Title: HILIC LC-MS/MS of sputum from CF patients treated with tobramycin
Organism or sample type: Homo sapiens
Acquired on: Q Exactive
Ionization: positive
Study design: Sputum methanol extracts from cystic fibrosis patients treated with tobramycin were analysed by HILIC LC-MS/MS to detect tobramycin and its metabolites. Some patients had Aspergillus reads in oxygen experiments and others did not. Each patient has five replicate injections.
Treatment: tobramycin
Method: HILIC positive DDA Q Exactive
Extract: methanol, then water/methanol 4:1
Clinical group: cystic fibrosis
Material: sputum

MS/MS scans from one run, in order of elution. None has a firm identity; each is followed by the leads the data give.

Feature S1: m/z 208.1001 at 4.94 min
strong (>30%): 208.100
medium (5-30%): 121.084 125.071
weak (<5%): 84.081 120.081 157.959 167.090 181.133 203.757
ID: Low-mass fragments fit 84.081 C5H10N+. Commonly read as 84.081 (lysine or pipecolate immonium), though other structures fit. No confident formula. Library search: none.

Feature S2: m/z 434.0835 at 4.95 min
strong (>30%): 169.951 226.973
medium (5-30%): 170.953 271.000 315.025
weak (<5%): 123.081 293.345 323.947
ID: Likely inorganic or metal-containing ion.

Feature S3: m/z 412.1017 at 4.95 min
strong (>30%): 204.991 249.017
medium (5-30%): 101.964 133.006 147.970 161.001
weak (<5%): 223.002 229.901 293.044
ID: Tentative formulas, best first: C13H22N3O10S+ 0.31. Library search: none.
